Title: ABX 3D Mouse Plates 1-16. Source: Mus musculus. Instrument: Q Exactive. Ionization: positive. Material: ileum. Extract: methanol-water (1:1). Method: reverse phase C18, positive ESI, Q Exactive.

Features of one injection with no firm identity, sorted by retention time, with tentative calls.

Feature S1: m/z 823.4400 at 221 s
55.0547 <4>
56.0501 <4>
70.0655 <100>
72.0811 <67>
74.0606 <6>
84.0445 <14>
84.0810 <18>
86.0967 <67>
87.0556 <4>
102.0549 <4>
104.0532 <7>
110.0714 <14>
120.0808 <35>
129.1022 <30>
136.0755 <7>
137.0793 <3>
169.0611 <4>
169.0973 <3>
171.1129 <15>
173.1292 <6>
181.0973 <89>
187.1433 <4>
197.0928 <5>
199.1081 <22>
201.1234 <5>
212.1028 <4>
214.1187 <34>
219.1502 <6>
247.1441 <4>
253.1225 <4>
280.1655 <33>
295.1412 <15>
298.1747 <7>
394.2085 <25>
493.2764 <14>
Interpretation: Tentative composition C46H59N6O8+. Another ion of the same compound would help confirm this.
Peak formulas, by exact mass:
  493.2764: C23H37N6O6+
  394.2085: C18H28N5O5+
  295.1412: C13H19N4O4+
  280.1655: C14H22N3O3+
  247.1441: C14H19N2O2+
  219.1502: C13H19N2O+
  214.1187: C9H16N3O3+
  201.1234: C9H17N2O3+
  199.1081: C9H15N2O3+
  197.0928: C9H13N2O3+
  181.0973: C9H13N2O2+
  173.1292: C8H17N2O2+
  171.1129: C8H15N2O2+
  136.0755: C8H10NO+
  129.1022: C6H13N2O+
  120.0808: C8H10N+
  110.0714: C5H8N3+
  102.0549: C4H8NO2+
  86.0967: C5H12N+
  84.0810: C5H10N+
  84.0445: C4H6NO+
  74.0606: C3H8NO+
  72.0811: C4H10N+
  70.0655: C4H8N+

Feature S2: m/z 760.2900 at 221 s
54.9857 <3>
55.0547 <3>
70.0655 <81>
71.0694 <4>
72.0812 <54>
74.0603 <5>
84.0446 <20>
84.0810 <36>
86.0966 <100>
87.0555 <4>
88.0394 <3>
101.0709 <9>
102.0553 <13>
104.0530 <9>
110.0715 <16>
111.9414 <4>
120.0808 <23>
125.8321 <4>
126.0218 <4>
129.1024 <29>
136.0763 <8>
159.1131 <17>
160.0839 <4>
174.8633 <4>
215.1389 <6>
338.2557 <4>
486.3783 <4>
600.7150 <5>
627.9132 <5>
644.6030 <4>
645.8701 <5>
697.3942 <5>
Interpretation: C35H43N7NaO11+; most likely C35H43N7O11 as [M+Na]+. No structure assigned. Class: Polypeptides. Another ion of the same compound would help confirm this.
Peak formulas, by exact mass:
  215.1389: C10H19N2O3+
  159.1131: C7H15N2O2+
  136.0763: C8H10NO+
  129.1024: C6H13N2O+
  120.0808: C8H10N+
  110.0715: C5H8N3+
  102.0553: C4H8NO2+
  101.0709: C4H9N2O+
  86.0966: C5H12N+
  84.0810: C5H10N+
  84.0446: C4H6NO+
  74.0603: C3H8NO+
  72.0812: C4H10N+
  70.0655: C4H8N+

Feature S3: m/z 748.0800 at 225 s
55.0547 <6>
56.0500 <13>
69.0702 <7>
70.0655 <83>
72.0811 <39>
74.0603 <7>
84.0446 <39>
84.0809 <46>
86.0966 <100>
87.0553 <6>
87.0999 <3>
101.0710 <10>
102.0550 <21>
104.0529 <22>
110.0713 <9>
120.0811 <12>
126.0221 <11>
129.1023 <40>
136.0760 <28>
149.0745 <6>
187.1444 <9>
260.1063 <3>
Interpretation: Small ions: 136.0760 C8H10NO+, 129.1023 C6H13N2O+, 120.0811 C8H10N+, 110.0713 C5H8N3+, 102.0550 C4H8NO2+, 101.0710 C4H9N2O+, 87.0553 C3H7N2O+, 86.0966 C5H12N+, 84.0809 C5H10N+, 84.0446 C4H6NO+, 74.0603 C3H8NO+, 72.0811 C4H10N+, 70.0655 C4H8N+, 69.0702 C5H9+, 56.0500 C3H6N+, 55.0547 C4H7+.

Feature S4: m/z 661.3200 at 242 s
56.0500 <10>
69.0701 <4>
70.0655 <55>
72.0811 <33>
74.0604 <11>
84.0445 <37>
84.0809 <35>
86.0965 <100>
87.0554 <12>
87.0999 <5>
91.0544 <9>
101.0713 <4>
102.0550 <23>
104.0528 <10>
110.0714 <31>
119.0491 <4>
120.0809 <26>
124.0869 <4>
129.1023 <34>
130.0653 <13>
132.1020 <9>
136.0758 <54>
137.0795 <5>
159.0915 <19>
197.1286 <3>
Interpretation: Tentative composition C34H46N4NaO8+. Another ion of the same compound would help confirm this.
Peak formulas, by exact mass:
  159.0915: C10H11N2+
  136.0758: C8H10NO+
  132.1020: C6H14NO2+
  130.0653: C9H8N+
  129.1023: C6H13N2O+
  120.0809: C8H10N+
  119.0491: C8H7O+
  110.0714: C5H8N3+
  102.0550: C4H8NO2+
  101.0713: C4H9N2O+
  91.0544: C7H7+
  87.0554: C3H7N2O+
  86.0965: C5H12N+
  84.0809: C5H10N+
  84.0445: C4H6NO+
  74.0604: C3H8NO+
  72.0811: C4H10N+
  70.0655: C4H8N+
  69.0701: C5H9+
  56.0500: C3H6N+

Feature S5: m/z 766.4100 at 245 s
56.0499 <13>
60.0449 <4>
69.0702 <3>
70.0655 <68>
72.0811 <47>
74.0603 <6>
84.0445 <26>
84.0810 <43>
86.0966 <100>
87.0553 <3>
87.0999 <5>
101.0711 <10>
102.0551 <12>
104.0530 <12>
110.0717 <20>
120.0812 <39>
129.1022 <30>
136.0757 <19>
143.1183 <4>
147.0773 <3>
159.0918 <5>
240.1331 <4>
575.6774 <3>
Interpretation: Small ions: 159.0918 C10H11N2+, 136.0757 C8H10NO+, 129.1022 C6H13N2O+, 120.0812 C8H10N+, 110.0717 C5H8N3+, 102.0551 C4H8NO2+, 101.0711 C4H9N2O+, 86.0966 C5H12N+, 84.0810 C5H10N+, 84.0445 C4H6NO+, 74.0603 C3H8NO+, 72.0811 C4H10N+, 70.0655 C4H8N+, 56.0499 C3H6N+.

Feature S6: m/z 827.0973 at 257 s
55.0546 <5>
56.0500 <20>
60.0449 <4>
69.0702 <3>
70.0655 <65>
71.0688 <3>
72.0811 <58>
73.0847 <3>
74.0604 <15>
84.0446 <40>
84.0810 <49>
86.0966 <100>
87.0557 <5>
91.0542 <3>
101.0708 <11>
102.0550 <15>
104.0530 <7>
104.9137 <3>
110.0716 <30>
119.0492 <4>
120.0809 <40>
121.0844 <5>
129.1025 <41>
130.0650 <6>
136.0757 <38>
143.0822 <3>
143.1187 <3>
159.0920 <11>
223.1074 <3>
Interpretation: Small ions: 159.0920 C10H11N2+, 136.0757 C8H10NO+, 130.0650 C9H8N+, 129.1025 C6H13N2O+, 120.0809 C8H10N+, 110.0716 C5H8N3+, 102.0550 C4H8NO2+, 101.0708 C4H9N2O+, 86.0966 C5H12N+, 84.0810 C5H10N+, 84.0446 C4H6NO+, 74.0604 C3H8NO+, 72.0811 C4H10N+, 70.0655 C4H8N+, 56.0500 C3H6N+.

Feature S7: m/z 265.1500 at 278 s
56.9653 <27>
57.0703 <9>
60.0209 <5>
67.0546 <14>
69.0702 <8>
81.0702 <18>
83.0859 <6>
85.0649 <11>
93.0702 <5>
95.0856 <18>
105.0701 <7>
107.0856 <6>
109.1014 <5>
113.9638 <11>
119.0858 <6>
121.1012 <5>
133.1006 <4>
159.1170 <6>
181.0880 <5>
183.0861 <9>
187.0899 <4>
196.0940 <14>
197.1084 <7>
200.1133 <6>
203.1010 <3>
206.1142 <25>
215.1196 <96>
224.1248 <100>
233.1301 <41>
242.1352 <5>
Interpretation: Small ions: 57.0703 C4H9+.

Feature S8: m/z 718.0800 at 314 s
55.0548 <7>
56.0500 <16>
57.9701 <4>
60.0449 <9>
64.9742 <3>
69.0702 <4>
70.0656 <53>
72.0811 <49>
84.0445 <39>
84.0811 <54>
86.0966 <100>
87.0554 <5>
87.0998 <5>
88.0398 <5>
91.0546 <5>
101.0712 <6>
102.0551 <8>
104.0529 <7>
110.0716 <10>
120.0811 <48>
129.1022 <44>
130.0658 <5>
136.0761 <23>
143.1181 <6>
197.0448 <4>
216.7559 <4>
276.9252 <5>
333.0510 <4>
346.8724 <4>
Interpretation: Small ions: 143.1181 C7H15N2O+, 136.0761 C8H10NO+, 129.1022 C6H13N2O+, 120.0811 C8H10N+, 110.0716 C5H8N3+, 102.0551 C4H8NO2+, 101.0712 C4H9N2O+, 87.0554 C3H7N2O+, 86.0966 C5H12N+, 84.0811 C5H10N+, 84.0445 C4H6NO+, 72.0811 C4H10N+, 70.0656 C4H8N+, 60.0449 C2H6NO+, 56.0500 C3H6N+, 55.0548 C4H7+.

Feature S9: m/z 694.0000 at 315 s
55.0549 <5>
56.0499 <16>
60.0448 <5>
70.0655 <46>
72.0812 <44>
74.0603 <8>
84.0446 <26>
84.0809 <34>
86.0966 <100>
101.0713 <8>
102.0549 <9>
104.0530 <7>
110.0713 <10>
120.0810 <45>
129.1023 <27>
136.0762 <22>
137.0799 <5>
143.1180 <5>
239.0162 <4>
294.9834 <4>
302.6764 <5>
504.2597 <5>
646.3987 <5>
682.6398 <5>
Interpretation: Small ions: 136.0762 C8H10NO+, 129.1023 C6H13N2O+, 120.0810 C8H10N+, 110.0713 C5H8N3+, 102.0549 C4H8NO2+, 101.0713 C4H9N2O+, 86.0966 C5H12N+, 84.0809 C5H10N+, 84.0446 C4H6NO+, 74.0603 C3H8NO+, 72.0812 C4H10N+, 70.0655 C4H8N+, 56.0499 C3H6N+, 55.0549 C4H7+.

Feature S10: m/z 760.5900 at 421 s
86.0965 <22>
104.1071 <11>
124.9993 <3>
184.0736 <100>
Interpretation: Small ions: 104.1071 C5H14NO+, 86.0965 C5H12N+.
